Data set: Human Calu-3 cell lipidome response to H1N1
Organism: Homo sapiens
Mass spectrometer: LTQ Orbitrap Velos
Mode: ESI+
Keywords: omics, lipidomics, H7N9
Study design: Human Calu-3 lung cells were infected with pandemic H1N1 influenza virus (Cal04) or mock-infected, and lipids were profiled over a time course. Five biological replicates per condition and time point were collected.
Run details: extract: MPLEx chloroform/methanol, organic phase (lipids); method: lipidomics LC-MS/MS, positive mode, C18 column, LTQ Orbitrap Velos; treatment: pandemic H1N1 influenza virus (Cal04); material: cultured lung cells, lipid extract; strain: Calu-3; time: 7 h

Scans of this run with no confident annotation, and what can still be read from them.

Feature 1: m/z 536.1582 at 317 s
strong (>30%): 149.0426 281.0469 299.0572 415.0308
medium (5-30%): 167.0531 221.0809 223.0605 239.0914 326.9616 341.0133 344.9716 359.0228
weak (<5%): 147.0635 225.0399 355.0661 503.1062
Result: Likely siloxane background ion.

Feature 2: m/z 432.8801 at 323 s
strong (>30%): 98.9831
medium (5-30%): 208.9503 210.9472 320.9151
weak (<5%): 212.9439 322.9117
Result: Likely inorganic or metal-containing ion.

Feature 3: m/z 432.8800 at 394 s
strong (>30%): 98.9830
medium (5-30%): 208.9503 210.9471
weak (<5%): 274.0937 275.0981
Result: Likely inorganic or metal-containing ion.

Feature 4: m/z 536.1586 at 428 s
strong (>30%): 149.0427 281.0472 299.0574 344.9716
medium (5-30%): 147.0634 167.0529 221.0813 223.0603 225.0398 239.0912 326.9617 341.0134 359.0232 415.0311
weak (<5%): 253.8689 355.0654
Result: Likely siloxane background ion.

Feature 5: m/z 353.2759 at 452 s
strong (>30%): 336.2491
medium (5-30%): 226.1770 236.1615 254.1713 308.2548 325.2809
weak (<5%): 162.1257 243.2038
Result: Precursor loses NH3 to 336.2491, CO to 325.2809. Ranked ion formulas (unconfirmed): C15H37N4O5+ (score 0.08, explains 56%).

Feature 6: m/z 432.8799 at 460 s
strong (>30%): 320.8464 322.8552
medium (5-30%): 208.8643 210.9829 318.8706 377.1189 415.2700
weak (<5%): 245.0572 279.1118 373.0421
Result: Likely inorganic or metal-containing ion. This scan alone may not settle the call.

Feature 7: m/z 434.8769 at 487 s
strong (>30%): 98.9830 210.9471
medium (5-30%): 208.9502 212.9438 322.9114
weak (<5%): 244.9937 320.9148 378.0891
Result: Likely inorganic or metal-containing ion.

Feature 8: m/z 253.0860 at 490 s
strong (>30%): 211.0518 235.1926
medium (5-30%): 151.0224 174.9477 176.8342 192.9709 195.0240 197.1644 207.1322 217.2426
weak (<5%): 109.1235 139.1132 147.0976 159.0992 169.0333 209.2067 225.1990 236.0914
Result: Ion formula probably C16H13O3+. This scan alone may not settle the call. Some main peaks are unassigned, so the spectrum may be mixed.

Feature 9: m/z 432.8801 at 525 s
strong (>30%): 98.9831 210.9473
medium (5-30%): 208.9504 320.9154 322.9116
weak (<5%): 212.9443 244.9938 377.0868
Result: Likely inorganic or metal-containing ion.

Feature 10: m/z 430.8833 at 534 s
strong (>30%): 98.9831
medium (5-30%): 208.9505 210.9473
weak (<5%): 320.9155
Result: Likely inorganic or metal-containing ion.

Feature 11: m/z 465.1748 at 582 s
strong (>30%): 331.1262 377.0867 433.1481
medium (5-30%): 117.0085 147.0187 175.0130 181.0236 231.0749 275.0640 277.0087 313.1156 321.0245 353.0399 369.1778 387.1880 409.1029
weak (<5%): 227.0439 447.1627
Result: Precursor loses CH4O to 433.1481. Ranked ion formulas (unconfirmed): C17H30N4O9P+ (score 0.13, explains 87%).

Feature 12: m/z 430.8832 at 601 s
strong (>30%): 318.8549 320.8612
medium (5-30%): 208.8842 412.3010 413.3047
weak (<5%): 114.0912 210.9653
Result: Likely inorganic or metal-containing ion. This scan alone may not settle the call.

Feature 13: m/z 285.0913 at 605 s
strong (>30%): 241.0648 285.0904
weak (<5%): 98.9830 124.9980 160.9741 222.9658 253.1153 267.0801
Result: Ranked ion formulas (unconfirmed): C20H13O2+ (score 0.75, explains 44%); C12H17N2O4S+ (score 0.20, explains 54%).

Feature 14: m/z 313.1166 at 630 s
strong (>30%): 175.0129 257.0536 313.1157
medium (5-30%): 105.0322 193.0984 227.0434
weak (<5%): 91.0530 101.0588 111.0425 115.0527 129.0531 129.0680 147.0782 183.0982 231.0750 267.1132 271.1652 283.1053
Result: Precursor loses C4H8 to 257.0536. Ranked ion formulas (unconfirmed): C15H18N2NaO4+ (score 0.08, explains 79%).

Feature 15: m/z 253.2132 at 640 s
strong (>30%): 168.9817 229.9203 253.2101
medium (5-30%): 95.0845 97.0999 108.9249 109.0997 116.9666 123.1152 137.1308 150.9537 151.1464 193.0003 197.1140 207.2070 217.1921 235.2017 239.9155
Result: Precursor loses H2O to 235.2017, 2 H2O to 217.1921, CH2O2 to 207.2070.

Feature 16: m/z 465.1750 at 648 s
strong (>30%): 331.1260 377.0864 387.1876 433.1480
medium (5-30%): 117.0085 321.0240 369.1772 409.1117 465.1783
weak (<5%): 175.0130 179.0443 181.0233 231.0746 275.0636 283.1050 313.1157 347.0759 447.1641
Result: Precursor loses CH4O to 433.1480, C4H8 to 409.1117. Ranked ion formulas (unconfirmed): C17H30N4O9P+ (score 0.15, explains 100%).

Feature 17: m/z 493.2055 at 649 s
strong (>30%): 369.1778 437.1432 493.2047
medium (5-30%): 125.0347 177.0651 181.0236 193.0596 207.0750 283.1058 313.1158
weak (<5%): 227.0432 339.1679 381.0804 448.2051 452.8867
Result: Precursor loses C4H8 to 437.1432. By mass alone: 125.0347 C5H5N2O2+.

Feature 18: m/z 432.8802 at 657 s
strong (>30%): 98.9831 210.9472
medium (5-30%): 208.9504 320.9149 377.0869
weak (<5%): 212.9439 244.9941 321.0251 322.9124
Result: Likely inorganic or metal-containing ion.

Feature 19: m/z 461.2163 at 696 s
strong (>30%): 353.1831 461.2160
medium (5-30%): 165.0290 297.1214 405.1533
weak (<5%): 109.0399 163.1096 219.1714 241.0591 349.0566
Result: Precursor loses C4H8 to 405.1533. Ranked ion formulas (unconfirmed): C19H34N4O7P+ (score 0.10, explains 94%).

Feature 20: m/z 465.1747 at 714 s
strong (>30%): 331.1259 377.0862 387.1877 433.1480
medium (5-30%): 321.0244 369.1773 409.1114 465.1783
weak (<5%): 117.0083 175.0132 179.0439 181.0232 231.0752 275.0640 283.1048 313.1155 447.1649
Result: Precursor loses CH4O to 433.1480, C4H8 to 409.1114.

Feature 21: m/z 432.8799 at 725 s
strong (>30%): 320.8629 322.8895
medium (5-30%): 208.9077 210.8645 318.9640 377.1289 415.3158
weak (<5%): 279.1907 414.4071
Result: Likely inorganic or metal-containing ion. This scan alone may not settle the call.

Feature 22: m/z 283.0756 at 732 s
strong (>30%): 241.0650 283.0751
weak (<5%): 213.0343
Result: Precursor loses C2H2O to 241.0650. Ranked ion formulas (unconfirmed): C20H11O2+ (score 0.80, explains 52%); C12H15N2O4S+ (score 0.09, explains 51%). The first would be C20H10O2 as [M+H]+.

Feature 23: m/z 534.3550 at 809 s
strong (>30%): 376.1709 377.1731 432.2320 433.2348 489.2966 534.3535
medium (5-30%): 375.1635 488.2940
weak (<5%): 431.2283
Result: Precursor loses C2H7N to 489.2966. Ranked ion formulas (unconfirmed): C27H53NO7P+ (score 0.36, explains 54%).

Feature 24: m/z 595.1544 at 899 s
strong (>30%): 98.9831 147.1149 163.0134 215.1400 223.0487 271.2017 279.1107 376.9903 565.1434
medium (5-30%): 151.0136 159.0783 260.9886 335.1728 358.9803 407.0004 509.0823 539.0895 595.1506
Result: Precursor loses CH2O to 565.1434, C4H8 to 539.0895. Ranked ion formulas (unconfirmed): C25H33NaO13P+ (score 0.24, explains 95%).

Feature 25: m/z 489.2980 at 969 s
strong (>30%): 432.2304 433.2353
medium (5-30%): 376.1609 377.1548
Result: Precursor loses C4H8 to 433.2353. Ranked ion formulas (unconfirmed): C32H41O4+ (score 0.08, explains 68%).
